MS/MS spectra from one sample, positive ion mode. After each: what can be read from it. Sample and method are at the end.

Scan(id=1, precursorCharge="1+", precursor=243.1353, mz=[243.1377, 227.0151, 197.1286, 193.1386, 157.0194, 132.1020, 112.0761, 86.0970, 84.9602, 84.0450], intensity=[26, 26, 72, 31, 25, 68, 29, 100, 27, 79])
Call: Small ions: 132.1020 C6H14NO2+, 112.0761 C6H10NO+, 86.0970 C5H12N+, 84.0450 C4H6NO+. Possible markers: 86.0970 (leucine or isoleucine immonium), 84.0450 (glutamate or glutamine fragment). No confident formula. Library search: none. Elutes at 0.8 min.

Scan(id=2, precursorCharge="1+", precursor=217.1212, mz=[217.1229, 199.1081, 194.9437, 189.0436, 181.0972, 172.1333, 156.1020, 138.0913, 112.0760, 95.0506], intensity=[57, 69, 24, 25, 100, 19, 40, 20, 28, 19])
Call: No confident formula. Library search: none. Elutes at 1.0 min.

Scan(id=3, precursorCharge="1+", precursor=316.2108, mz=[316.2119, 300.1913, 217.1267, 216.1231, 176.0916, 159.0787, 159.0669, 149.0600, 142.1247, 86.0979], intensity=[100, 17, 10, 90, 22, 14, 18, 10, 10, 13], ion=["C16H30NO5+ (precursor)", "", "", "C10H18NO4+", "C7H14NO4+", "", "", "C9H9O2+", "", ""])
Call: C16H30NO5+; most likely C16H29NO5 as [M+H]+. No structure assigned. Elutes at 1.3 min.
Candidates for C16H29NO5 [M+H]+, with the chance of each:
  COC(=O)CCC(=O)OCCN1C(C)(C)CC(O)CC1(C)C, p=0.43
  C=C(CC(=O)OC)OOCCN1C(C)(C)CC(O)CC1(C)C, p=0.15
  something else, p=0.42

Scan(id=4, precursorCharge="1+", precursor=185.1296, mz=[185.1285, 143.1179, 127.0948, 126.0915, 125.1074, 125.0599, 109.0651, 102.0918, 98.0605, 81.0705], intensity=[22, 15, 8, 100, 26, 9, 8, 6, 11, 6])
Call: Small ions: 143.1179 C7H15N2O+, 126.0915 C7H12NO+, 125.0599 C7H9O2+, 109.0651 C7H9O+, 102.0918 C5H12NO+, 98.0605 C5H8NO+, 81.0705 C6H9+. No confident formula. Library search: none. Elutes at 0.7 min.

Scan(id=5, precursorCharge="1+", precursor=279.1335, mz=[271.0165, 215.1389, 182.0813, 149.0235, 137.0793, 136.0757, 123.0458, 117.0745, 116.0709, 91.0556], intensity=[6, 16, 7, 12, 7, 100, 8, 6, 81, 6], ion=["", "", "C9H12NO3+", "C8H5O3+", "", "C8H10NO+", "", "", "C5H10NO2+", ""])
Call: C14H19N2O4+; most likely C14H18N2O4 as [M+H]+. No structure assigned. This scan alone may not settle the call. Elutes at 0.7 min.
Candidates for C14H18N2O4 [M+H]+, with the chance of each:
  tyrosyl-proline, NC(Cc1ccc(O)cc1)C(=O)N1CCCC1C(=O)O, p=0.16
  something else, p=0.84

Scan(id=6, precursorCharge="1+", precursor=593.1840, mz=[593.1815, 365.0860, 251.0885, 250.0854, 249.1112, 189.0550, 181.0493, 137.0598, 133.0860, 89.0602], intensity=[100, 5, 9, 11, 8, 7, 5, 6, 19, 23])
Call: Small ions: 133.0860 C6H13O3+, 89.0602 C4H9O2+. Possible markers: 133.0860 (polyethylene glycol unit), 89.0602 (polyethylene glycol unit). No confident formula. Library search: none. Elutes at 2.3 min.

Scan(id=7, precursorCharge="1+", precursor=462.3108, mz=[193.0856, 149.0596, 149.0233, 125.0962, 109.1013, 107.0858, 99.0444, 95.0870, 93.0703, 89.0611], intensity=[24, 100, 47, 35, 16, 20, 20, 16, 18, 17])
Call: Small ions: 109.1013 C8H13+, 107.0858 C8H11+, 99.0444 C5H7O2+, 93.0703 C7H9+. No confident formula. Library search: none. Elutes at 4.3 min.

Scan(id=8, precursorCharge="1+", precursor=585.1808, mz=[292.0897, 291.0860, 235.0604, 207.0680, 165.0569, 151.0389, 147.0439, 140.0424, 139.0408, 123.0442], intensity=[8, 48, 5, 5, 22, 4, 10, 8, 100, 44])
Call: The ion is C26H33O15+. Much of the strong signal is not assigned to this ion. Elutes at 1.6 min.

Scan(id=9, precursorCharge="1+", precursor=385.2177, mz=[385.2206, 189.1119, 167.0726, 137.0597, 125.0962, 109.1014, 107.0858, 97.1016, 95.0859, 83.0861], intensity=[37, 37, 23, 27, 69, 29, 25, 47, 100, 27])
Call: Small ions: 109.1014 C8H13+, 107.0858 C8H11+, 97.1016 C7H13+, 95.0859 C7H11+, 83.0861 C6H11+. No confident formula. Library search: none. Elutes at 3.9 min.

Scan(id=10, precursorCharge="1+", precursor=701.4924, mz=[701.4931, 181.0495, 167.0726, 151.0402, 137.0616, 95.0502, 86.0973, 83.0505, 81.0343, 79.0555], intensity=[100, 11, 1, 1, 1, 1, 1, 1, 2, 1], ion=["C36H66N6NaO6+ (precursor)", "", "C12H9N+•", "", "", "C6H7O+", "C5H12N+", "", "C5H5O+", ""])
Call: Tentatively O=C1CCCCC(=O)NCCCCCCNC(=O)CCCCC(=O)NCCCCCCNC(=O)CCCCC(=O)NCCCCCCN1 or a related isomer (C36H66N6O6, [M+Na]+). Another ion of the same compound would help confirm this. Elutes at 2.9 min.

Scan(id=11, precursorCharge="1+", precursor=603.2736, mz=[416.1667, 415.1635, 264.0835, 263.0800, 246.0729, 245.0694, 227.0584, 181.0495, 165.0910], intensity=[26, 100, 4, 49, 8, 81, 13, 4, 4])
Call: Ranked ion formulas (unconfirmed): C31H43N2O8S+, score 0.21. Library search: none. Elutes at 2.8 min.

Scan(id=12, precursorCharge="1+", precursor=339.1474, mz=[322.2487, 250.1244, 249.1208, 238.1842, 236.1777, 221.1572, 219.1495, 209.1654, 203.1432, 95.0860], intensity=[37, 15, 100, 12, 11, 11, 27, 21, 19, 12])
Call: Small ions: 95.0860 C7H11+. No confident formula. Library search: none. Elutes at 2.0 min.

Scan(id=13, precursorCharge="1+", precursor=192.1381, mz=[192.1380, 161.0596, 147.1167, 135.1168, 133.1011, 133.0648, 119.0493, 107.0858, 105.0702, 93.0703], intensity=[74, 100, 38, 48, 35, 64, 86, 21, 54, 30], ion=["C12H18NO+ (precursor)", "", "C11H15+", "C10H15+", "C10H13+", "C9H9O+", "C8H7O+", "C8H11+", "C8H9+", "C7H9+"])
Call: The ion is C12H18NO+. Elutes at 3.9 min.

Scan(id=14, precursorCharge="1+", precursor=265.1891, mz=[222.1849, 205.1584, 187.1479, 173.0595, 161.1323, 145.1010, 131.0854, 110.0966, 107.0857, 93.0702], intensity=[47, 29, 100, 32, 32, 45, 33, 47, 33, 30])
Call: Small ions: 161.1323 C12H17+, 145.1010 C11H13+, 131.0854 C10H11+, 110.0966 C7H12N+. No confident formula. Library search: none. Elutes at 3.5 min.

Scan(id=15, precursorCharge="1+", precursor=369.1142, mz=[369.1144, 339.1088, 266.0795, 238.1202, 207.0629, 206.0578, 205.0495, 185.0448, 167.0714, 136.0772], intensity=[100, 4, 5, 2, 14, 5, 1, 6, 1, 4], ion=["C15H22NaO9+ (precursor)", "", "C13H14O6+•", "C13H18O4+•", "C9H12NaO4+", "", "", "C8H9O5+", "C9H11O3+", ""])
Call: C15H22NaO9+; most likely C15H22O9 as [M+Na]+. No structure assigned. Elutes at 0.7 min.

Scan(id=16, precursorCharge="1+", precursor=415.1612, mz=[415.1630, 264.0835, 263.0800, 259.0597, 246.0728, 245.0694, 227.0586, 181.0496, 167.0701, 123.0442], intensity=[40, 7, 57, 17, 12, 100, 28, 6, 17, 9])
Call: Small ions: 123.0442 C7H7O2+. Ranked ion formulas (unconfirmed): C20H23N4O6+, score 0.50. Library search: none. Elutes at 2.8 min.

Scan(id=17, precursorCharge="1+", precursor=213.1244, mz=[213.1240, 170.1173, 153.0910, 152.1069, 135.0805, 127.0754, 109.0651, 107.0859, 93.0703, 85.0653], intensity=[21, 45, 60, 100, 48, 18, 17, 18, 50, 15], ion=["C10H17N2O3+ (precursor)", "C9H16NO2+", "C9H13O2+", "C9H14NO+", "", "C7H11O2+", "C7H9O+", "C8H11+", "C7H9+", "C5H9O+"])
Call: C10H17N2O3+; most likely C10H16N2O3 as [M+H]+. No structure assigned. Elutes at 2.0 min.

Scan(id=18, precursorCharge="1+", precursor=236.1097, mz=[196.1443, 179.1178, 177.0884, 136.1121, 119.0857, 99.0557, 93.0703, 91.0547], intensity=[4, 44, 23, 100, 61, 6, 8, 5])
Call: Small ions: 136.1121 C9H14N+, 119.0857 C9H11+, 93.0703 C7H9+. No confident formula. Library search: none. Elutes at 1.2 min.

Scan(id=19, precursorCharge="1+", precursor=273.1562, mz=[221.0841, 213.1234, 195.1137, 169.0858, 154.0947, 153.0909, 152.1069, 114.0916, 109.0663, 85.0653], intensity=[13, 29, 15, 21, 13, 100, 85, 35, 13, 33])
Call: Small ions: 114.0916 C6H12NO+, 85.0653 C5H9O+. No confident formula. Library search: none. Elutes at 1.2 min.

Scan(id=20, precursorCharge="1+", precursor=569.1876, mz=[325.0912, 199.0599, 182.0530, 181.0495, 155.0702], intensity=[6, 7, 11, 100, 4], ion=["C15H17O8+", "C9H11O5+", "", "C9H9O4+", "C8H11O3+"])
Call: C26H33O14+; most likely C26H32O14 as [M+H]+. No structure assigned. Likely class: Tannins. Elutes at 2.1 min.

Scan(id=21, precursorCharge="1+", precursor=247.0927, mz=[187.0601, 157.0608, 124.0870, 115.0599, 115.0392, 114.0553, 87.0446, 86.0606], intensity=[12, 15, 5, 7, 34, 100, 6, 7], ion=["C8H11O5+", "C6H9N2O3+", "", "", "C5H7O3+", "C5H8NO2+", "C4H7O2+", "C4H8NO+"])
Call: C9H15N2O6+; most likely C9H14N2O6 as [M+H]+. No structure assigned. Elutes at 1.8 min.

Scan(id=22, precursorCharge="1+", precursor=602.2798, mz=[405.1903, 387.1805, 355.1537, 193.0859, 181.0495, 168.0740, 167.0702, 163.0753, 151.0390, 89.0602], intensity=[22, 9, 14, 25, 13, 11, 100, 21, 28, 10], ion=["C22H29O7+", "", "", "C11H13O3+", "C9H9O4+", "", "C9H11O3+", "C10H11O2+", "C8H7O3+", "C4H9O2+"])
Call: Tentatively COc1cc(CC(CO)C(COC2OC(CO)C(O)C(O)C2O)Cc2cc(OC)c(O)c(OC)c2)cc(OC)c1O or a related isomer (C28H40O13, [M+NH4]+). Elutes at 2.5 min.
Candidates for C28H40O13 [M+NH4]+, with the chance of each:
  COc1cc(CC(CO)C(COC2OC(CO)C(O)C(O)C2O)Cc2cc(OC)c(O)c(OC)c2)cc(OC)c1O, p=0.23
  COCC(Cc1cc(OC)c(O)c(OC)c1)C(COC1OC(CO)C(O)C(O)C1O)Cc1cc(O)c(O)c(OC)c1, p=0.04
  COc1cc(CC(CO)C(CO)Cc2cc(OC)c(OC3OC(CO)C(O)C(O)C3O)c(OC)c2)cc(OC)c1O, p=0.03
  something else, p=0.70

Scan(id=23, precursorCharge="1+", precursor=307.2368, mz=[265.2352, 264.2319, 229.1950, 147.1168, 121.1013, 109.1014, 107.0858, 95.0860, 93.0713, 81.0704], intensity=[25, 100, 36, 22, 28, 30, 44, 37, 29, 36], ion=["", "C17H30NO+", "C17H25+", "C11H15+", "C9H13+", "C8H13+", "C8H11+", "C7H11+", "", "C6H9+"])
Call: Tentative composition C18H31N2O2+. Another ion of the same compound would help confirm this. Elutes at 4.4 min.

Scan(id=24, precursorCharge="1+", precursor=239.1255, mz=[239.1252, 163.0753, 109.0651, 107.0858, 105.0339, 99.0444, 95.0860, 95.0496, 93.0703, 85.0654], intensity=[100, 26, 4, 5, 27, 4, 5, 4, 4, 5], ion=["C11H20NaO4+ (precursor)", "", "C7H9O+", "C8H11+", "C7H5O+", "C5H7O2+", "C7H11+", "C6H7O+", "C7H9+", "C5H9O+"])
Call: C11H20NaO4+; most likely C11H20O4 as [M+Na]+. No structure assigned. Another ion of the same compound would help confirm this. Elutes at 4.0 min.

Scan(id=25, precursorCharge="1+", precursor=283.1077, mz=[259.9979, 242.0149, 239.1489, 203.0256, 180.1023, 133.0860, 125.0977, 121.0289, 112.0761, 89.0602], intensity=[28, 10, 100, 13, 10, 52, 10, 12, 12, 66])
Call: Tentative composition C16H15N2O3+. The call may need more than this one scan. Elutes at 0.9 min.

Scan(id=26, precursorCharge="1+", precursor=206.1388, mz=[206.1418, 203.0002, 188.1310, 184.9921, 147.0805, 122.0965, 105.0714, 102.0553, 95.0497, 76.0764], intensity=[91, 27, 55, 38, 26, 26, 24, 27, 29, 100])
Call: Small ions: 102.0553 C4H8NO2+, 76.0764 C3H10NO+. No confident formula. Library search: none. Elutes at 0.7 min.

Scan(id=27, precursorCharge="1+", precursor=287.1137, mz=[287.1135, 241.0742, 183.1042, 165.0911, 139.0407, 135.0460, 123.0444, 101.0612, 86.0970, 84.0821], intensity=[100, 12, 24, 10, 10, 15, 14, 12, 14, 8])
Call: Small ions: 123.0444 C7H7O2+, 86.0970 C5H12N+. Possible markers: 86.0970 (leucine or isoleucine immonium). No confident formula. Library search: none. Elutes at 1.5 min.

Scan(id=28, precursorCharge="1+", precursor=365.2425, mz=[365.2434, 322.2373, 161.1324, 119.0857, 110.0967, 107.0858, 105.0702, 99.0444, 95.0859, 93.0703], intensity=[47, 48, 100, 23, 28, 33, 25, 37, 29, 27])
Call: Losses from the precursor: HNCO to 322.2373. Ranked ion formulas (unconfirmed): C20H33N2O4+, score 0.56. The first would be C20H32N2O4 as [M+H]+. Assuming C20H33N2O4+: fragment formulas: 322.2373 C19H32NO3+, 161.1324 C12H17+, 119.0857 C9H11+, 110.0967 C7H12N+, 107.0858 C8H11+, 105.0702 C8H9+, 99.0444 C5H7O2+, 95.0859 C7H11+, 93.0703 C7H9+. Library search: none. Elutes at 3.7 min.

Scan(id=29, precursorCharge="1+", precursor=237.1483, mz=[237.1483, 219.1378, 201.1274, 191.1430, 183.1168, 178.1226, 163.0753, 159.1168, 109.0651, 105.0339], intensity=[48, 87, 39, 20, 23, 100, 32, 30, 18, 33], ion=["C14H21O3+ (precursor)", "C14H19O2+", "C14H17O+", "C13H19O+", "C14H15+", "", "C10H11O2+", "C12H15+", "C7H9O+", "C7H5O+"])
Call: C14H21O3+; most likely C14H20O3 as [M+H]+. No structure assigned. Elutes at 4.1 min.

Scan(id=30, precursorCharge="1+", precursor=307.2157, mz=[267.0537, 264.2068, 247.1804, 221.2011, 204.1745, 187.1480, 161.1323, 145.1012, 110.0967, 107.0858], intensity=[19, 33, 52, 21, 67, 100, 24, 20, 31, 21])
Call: Small ions: 161.1323 C12H17+, 145.1012 C11H13+, 110.0967 C7H12N+, 107.0858 C8H11+. No confident formula. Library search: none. Elutes at 3.0 min.

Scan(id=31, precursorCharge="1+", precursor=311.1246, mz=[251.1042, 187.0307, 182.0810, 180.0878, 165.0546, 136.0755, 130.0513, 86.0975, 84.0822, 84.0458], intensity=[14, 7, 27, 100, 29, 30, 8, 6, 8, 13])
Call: Tentative composition C14H19N2O6+. Elutes at 0.7 min.

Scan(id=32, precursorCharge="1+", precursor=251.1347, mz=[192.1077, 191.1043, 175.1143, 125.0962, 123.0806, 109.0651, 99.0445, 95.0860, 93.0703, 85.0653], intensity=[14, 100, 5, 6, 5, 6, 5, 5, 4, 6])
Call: No confident formula. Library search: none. Elutes at 2.3 min.

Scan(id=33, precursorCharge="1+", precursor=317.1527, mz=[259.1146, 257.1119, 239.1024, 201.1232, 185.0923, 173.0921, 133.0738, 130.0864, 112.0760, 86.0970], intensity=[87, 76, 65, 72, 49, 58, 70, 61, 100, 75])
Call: Small ions: 173.0921 C7H13N2O3+, 130.0864 C6H12NO2+, 112.0760 C6H10NO+, 86.0970 C5H12N+. Possible markers: 86.0970 (leucine or isoleucine immonium). No confident formula. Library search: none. Elutes at 0.7 min.

Scan(id=34, precursorCharge="1+", precursor=383.2042, mz=[383.2042, 227.1273, 213.1119, 189.1120, 175.0988, 125.0962, 111.0807, 99.0444, 95.0860, 83.0861], intensity=[100, 56, 57, 61, 47, 83, 51, 60, 68, 68], ion=["C18H32NaO7+ (precursor)", "C12H19O4+", "C11H17O4+", "C9H17O4+", "", "", "C7H11O+", "C5H7O2+", "C7H11+", "C6H11+"])
Call: Tentatively Tributyl citrate, CCCCOC(=O)CC(O)(CC(=O)OCCCC)C(=O)OCCCC (C18H32O7, [M+Na]+). The call may need more than this one scan. Elutes at 3.8 min.
Candidates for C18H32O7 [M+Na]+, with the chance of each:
  Tributyl citrate, CCCCOC(=O)CC(O)(CC(=O)OCCCC)C(=O)OCCCC, p=0.53
  something else, p=0.47

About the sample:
Species named by the depositors: Bike
Mass spectrometer: Q Exactive
Study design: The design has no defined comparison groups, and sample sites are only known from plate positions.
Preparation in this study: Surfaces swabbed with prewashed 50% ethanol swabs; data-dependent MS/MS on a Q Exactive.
Setting: bike and helmet surfaces
Extract: 50% ethanol swab
Material: swab of bike, helmet or lock surface
Study: Wide MS Course Human Habitat Group 1
